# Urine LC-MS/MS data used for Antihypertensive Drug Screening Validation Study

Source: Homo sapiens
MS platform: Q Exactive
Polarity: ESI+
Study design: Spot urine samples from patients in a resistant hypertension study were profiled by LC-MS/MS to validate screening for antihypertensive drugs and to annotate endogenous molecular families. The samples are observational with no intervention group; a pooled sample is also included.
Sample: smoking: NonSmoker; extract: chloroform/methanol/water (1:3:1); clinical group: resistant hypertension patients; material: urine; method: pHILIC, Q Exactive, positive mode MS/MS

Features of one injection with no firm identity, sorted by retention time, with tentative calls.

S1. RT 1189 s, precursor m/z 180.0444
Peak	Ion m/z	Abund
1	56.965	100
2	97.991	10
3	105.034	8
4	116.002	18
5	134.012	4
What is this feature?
Reads as calcium adduct ion (CaC6H10N3O+).

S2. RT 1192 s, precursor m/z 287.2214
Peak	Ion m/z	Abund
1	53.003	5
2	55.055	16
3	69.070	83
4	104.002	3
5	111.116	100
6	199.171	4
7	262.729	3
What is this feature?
By mass alone: 69.070 C5H9+, 55.055 C4H7+. Formula: undetermined. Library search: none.

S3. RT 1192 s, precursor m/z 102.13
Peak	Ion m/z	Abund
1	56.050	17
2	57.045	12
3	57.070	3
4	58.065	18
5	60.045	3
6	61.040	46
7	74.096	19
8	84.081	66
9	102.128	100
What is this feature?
By mass alone: 58.065 C3H8N+. Formula: undetermined. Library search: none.

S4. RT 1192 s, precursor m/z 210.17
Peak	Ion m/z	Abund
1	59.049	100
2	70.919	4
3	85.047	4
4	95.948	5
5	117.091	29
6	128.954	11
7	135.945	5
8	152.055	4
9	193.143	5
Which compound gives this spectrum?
Formula: undetermined. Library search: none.

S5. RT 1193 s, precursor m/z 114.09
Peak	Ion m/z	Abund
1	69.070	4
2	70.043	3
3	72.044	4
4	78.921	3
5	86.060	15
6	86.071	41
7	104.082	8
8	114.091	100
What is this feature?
By mass alone: 86.071 C3H8N3+, 86.060 C4H8NO+, 72.044 C3H6NO+, 69.070 C5H9+. Formula: undetermined. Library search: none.

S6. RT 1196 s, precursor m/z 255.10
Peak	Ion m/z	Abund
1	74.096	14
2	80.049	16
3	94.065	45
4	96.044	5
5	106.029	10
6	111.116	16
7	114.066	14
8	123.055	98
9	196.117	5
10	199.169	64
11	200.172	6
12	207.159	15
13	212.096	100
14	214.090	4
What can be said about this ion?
By mass alone: 111.116 C8H15+, 94.065 C6H8N+, 80.049 C5H6N+, 74.096 C4H12N+. Formula: undetermined. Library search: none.

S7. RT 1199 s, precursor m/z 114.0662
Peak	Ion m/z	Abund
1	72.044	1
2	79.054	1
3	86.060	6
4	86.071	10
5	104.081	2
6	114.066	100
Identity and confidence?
By mass alone: 86.071 C3H8N3+, 86.060 C4H8NO+, 72.044 C3H6NO+. Formula: undetermined. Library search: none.

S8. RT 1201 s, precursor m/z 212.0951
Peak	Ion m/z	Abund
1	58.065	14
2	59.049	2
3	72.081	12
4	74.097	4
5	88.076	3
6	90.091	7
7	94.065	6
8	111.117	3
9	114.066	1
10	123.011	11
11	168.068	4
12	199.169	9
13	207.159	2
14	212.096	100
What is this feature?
By mass alone: 94.065 C6H8N+, 90.091 C4H12NO+, 88.076 C4H10NO+, 74.097 C4H12N+, 72.081 C4H10N+, 59.049 C3H7O+, 58.065 C3H8N+. Formula: undetermined. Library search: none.

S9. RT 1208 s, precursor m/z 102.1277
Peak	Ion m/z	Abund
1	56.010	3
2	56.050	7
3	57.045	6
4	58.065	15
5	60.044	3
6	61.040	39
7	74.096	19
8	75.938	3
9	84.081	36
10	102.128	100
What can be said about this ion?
By mass alone: 74.096 C4H12N+, 58.065 C3H8N+. Formula: undetermined. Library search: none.

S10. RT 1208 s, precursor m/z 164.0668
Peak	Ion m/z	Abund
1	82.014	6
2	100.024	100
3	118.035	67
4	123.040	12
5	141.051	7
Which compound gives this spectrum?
Reads as magnesium adduct ion (MgC6H10N3O+).

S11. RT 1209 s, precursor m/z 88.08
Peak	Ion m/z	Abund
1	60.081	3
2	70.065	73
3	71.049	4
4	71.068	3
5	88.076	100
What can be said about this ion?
Formula: undetermined. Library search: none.

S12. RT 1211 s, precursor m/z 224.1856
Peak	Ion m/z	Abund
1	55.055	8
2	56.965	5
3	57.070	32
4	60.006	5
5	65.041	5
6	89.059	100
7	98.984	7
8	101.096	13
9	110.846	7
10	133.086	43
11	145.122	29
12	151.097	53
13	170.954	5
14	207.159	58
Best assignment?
By mass alone: 151.097 C7H11N4+. Formula: undetermined. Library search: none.

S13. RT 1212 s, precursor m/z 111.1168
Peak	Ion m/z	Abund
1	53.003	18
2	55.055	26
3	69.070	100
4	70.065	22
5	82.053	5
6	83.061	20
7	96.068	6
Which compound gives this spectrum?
By mass alone: 69.070 C5H9+, 55.055 C4H7+. Formula: undetermined. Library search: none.

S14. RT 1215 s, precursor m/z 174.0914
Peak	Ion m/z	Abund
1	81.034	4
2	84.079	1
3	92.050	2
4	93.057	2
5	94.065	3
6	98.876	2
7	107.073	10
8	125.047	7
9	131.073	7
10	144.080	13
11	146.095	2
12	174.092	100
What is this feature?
By mass alone: 94.065 C6H8N+, 92.050 C6H6N+, 81.034 C5H5O+. Formula: undetermined. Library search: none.

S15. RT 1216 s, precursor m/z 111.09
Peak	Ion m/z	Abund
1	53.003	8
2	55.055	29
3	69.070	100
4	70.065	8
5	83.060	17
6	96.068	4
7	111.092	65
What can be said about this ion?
By mass alone: 83.060 C4H7N2+, 69.070 C5H9+. Formula: undetermined. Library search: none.

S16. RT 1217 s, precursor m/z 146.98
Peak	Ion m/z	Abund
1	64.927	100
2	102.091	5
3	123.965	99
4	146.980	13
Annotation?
Likely inorganic or metal-containing ion.

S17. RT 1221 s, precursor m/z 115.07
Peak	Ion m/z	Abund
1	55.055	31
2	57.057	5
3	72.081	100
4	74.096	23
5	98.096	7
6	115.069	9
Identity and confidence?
Formula: undetermined. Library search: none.

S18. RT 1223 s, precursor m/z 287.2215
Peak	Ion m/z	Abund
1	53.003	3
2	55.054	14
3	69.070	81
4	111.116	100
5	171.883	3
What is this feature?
By mass alone: 111.116 C8H15+, 69.070 C5H9+, 55.054 C4H7+. Formula: undetermined. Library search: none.

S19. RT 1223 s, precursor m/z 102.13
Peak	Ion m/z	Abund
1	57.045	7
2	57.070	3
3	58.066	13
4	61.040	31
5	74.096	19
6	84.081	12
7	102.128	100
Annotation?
By mass alone: 58.066 C3H8N+. Formula: undetermined. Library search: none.

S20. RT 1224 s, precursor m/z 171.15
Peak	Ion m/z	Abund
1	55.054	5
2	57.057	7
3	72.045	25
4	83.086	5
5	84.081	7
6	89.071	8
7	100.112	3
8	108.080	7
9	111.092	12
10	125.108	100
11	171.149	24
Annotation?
By mass alone: 125.108 C7H13N2+, 111.092 C6H11N2+, 89.071 C3H9N2O+, 84.081 C5H10N+, 83.086 C6H11+, 72.045 C3H6NO+, 55.054 C4H7+. Formula: undetermined. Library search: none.

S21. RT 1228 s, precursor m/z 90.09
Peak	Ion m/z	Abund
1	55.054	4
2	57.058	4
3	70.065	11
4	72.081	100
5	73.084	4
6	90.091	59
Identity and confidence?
By mass alone: 72.081 C4H10N+. Formula: undetermined. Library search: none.

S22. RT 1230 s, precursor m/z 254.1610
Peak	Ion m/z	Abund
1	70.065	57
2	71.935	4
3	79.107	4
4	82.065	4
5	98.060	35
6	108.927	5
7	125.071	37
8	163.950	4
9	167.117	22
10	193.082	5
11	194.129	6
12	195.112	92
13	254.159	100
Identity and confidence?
By mass alone: 125.071 C6H9N2O+, 70.065 C4H8N+. Possible markers: 70.065 (proline immonium). Formula: undetermined. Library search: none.

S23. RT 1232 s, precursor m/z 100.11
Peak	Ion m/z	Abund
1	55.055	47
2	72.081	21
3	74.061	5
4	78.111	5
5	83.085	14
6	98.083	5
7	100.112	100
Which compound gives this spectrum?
By mass alone: 83.085 C6H11+. Formula: undetermined. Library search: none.

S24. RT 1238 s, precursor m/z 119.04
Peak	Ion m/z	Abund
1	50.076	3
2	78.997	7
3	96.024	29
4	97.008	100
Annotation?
Reads as aluminium adduct ion (AlC2H8N2O2+).

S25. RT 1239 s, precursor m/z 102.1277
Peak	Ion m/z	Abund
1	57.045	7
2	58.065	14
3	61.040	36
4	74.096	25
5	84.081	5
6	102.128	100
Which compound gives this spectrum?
By mass alone: 74.096 C4H12N+, 58.065 C3H8N+. Formula: undetermined. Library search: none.

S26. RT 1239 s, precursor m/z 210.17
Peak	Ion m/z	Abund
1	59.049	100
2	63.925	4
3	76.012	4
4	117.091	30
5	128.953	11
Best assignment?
Formula: undetermined. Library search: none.

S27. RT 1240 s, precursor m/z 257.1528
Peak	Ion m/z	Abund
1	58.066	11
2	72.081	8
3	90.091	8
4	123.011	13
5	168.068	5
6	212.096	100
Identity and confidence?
By mass alone: 90.091 C4H12NO+, 72.081 C4H10N+, 58.066 C3H8N+. Formula: undetermined. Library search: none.

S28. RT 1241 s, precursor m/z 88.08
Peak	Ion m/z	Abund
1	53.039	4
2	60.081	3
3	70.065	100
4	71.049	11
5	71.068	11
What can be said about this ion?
Formula: undetermined. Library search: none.

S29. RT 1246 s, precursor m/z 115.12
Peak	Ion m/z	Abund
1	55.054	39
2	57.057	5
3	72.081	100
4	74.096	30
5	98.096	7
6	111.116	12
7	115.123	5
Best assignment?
Formula: undetermined. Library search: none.
